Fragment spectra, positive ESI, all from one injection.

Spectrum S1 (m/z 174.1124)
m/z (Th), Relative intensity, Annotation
146.0601, 100, 
139.0755, 74, C8H11O2+ (loss of H2O + NH3)
157.0860, 74, C8H13O3+ (loss of NH3)
111.0805, 26, C7H11O+ (loss of CH5NO2)
97.0649, 25, C6H9O+ (loss of C2H7NO2)
93.0700, 19, C7H9+ (loss of CH7NO3)
121.0649, 5, C8H9O+ (loss of 2 H2O + NH3)
114.0551, 4, 
79.0543, 4, C6H7+ (loss of C2H9NO3)
142.0864, 4, 
114.0914, 4, 
ID: Likely formula C8H12O3 ([M+NH4]+, ion C8H16NO3+). It comes off at 8.0 min.

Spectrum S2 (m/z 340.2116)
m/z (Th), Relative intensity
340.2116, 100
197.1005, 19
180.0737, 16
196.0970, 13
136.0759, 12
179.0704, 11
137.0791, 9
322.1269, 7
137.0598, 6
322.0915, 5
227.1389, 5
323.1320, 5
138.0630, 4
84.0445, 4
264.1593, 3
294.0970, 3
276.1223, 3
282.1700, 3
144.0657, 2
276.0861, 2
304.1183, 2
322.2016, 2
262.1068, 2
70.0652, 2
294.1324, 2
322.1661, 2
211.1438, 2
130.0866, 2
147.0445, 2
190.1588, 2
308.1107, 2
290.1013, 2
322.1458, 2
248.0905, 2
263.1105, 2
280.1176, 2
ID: Tentative composition C18H30NO5+. A better scan would help confirm this. It comes off at 8.0 min.

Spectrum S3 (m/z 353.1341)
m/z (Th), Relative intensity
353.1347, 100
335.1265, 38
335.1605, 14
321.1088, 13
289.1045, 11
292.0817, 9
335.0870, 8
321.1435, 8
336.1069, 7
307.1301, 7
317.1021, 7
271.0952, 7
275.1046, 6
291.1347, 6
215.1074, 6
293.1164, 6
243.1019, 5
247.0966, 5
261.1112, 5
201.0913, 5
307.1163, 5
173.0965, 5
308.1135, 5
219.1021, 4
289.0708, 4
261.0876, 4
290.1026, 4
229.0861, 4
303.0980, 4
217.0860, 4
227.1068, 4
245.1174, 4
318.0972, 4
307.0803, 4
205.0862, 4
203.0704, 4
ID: Tentative composition C16H21N2O7+. This spectrum alone may not be enough to confirm it. It comes off at 8.0 min.

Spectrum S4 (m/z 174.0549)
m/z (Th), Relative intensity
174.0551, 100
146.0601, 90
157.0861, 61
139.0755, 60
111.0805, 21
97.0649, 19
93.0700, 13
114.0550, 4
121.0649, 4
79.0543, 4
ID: Tentatively 2-quinolinecarboxylic acid, O=C(O)c1ccc2ccccc2n1 or a related isomer (C10H7NO2, [M+H]+). It comes off at 8.0 min.

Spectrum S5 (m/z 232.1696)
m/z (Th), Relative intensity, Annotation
232.1696, 100, precursor
214.1591, 13, C15H20N+ (loss of H2O)
186.1279, 6, C13H16N+ (loss of C2H6O)
172.1121, 5, C12H14N+ (loss of C3H8O)
204.0659, 4, 
214.0500, 4, 
197.0810, 4, 
169.0859, 3, 
215.0916, 3, 
114.0915, 3, C6H12NO+
158.0967, 3, C11H12N+ (loss of C4H10O)
172.1334, 2, 
188.0707, 2, 
214.1071, 2, 
204.1022, 2, 
151.0754, 2, 
111.0804, 2, C7H11O+
134.0965, 1, C9H12N+ (loss of C6H10O)
140.0706, 1, 
126.0549, 1, 
179.0703, 1, 
160.0758, 1, C10H10NO+ (loss of C5H12)
130.0654, 1, C9H8N+
138.0551, 1, 
214.0858, 1, 
186.0911, 1, 
172.0758, 1, 
176.1071, 1, C11H14NO+ (loss of C4H8)
200.0918, 1, 
72.0808, 1, C4H10N+
168.0657, 1, 
218.9334, 1, 
58.0407, 1, 
158.0600, 1, 
101.0596, 1, 
142.0656, 1, 
ID: Likely formula C15H21NO ([M+H]+, ion C15H22NO+). It comes off at 8.0 min.

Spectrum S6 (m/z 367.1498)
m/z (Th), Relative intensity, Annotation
367.1498, 100, precursor
349.1386, 28, C17H21N2O6+ (loss of H2O)
335.1236, 20, C16H19N2O6+ (loss of CH4O)
349.0916, 11, 
321.0937, 9, 
331.1176, 9, 
349.1007, 9, 
317.1152, 9, 
303.1200, 8, 
303.0830, 8, 
215.1072, 7, C14H15O2+
349.1766, 7, 
229.0866, 6, C14H13O3+
285.1120, 6, 
201.0914, 6, C13H13O2+
331.0814, 5, 
350.1215, 5, 
257.1170, 5, C16H17O3+
231.1023, 5, C14H15O3+
335.0878, 5, 
257.0807, 5, C15H13O4+
173.0961, 5, C12H13O+
275.0914, 5, C15H15O5+ (loss of C2H8N2O2)
275.1035, 5, C14H15N2O4+ (loss of C3H8O3)
307.1290, 4, C15H19N2O5+ (loss of C2H4O2)
275.1275, 4, C16H19O4+ (loss of CH4N2O3)
200.0377, 4, 
259.0963, 4, C15H15O4+
289.1189, 4, C15H17N2O4+ (loss of C2H6O3)
243.1012, 4, C15H15O3+
185.0962, 4, C13H13O+
321.1463, 4, 
323.1598, 4, C16H23N2O5+ (loss of CO2)
217.0863, 4, C13H13O3+
247.0965, 4, C14H15O4+
285.0753, 4, C16H13O5+ (loss of CH10N2O2)
ID: Tentative composition C17H23N2O7+. Another ion of the same compound would help confirm this. It comes off at 8.0 min.

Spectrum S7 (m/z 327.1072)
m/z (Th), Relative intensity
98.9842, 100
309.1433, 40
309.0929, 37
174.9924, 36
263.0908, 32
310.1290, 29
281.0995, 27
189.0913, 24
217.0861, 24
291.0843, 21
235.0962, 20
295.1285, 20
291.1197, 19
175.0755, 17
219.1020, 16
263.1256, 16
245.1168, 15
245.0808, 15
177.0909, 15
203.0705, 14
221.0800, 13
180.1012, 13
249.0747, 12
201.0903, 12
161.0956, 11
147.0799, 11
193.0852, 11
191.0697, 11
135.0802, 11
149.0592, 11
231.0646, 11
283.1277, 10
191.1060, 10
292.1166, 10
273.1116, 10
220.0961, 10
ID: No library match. No formula scored well. Mass differences fit CH2O2 + H2O to 263.0908. By mass alone: 135.0802 C9H11O+. It comes off at 8.0 min.

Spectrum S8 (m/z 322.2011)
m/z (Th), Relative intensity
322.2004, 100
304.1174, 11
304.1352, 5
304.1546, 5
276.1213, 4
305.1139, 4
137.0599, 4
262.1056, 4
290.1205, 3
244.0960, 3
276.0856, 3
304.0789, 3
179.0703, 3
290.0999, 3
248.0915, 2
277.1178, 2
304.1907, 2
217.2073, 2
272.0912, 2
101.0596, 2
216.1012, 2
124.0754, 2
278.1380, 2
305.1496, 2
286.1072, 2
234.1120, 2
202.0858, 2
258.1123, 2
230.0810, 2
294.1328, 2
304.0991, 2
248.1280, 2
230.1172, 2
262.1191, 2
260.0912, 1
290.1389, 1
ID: Tentative composition C18H28NO4+. Another ion of the same compound would help confirm this. It comes off at 8.0 min.

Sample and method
Listed for the study as a whole: Synechococcus, environmental samples
MS platform: Q Exactive HF
Preparation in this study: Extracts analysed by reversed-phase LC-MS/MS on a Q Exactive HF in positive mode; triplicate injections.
Method: positive mode LC-MS/MS, Q Exactive HF
Dataset: DOM Interlab-LCMS 2021 - Lab24
Tags: InterLab Study, DOM
MassIVE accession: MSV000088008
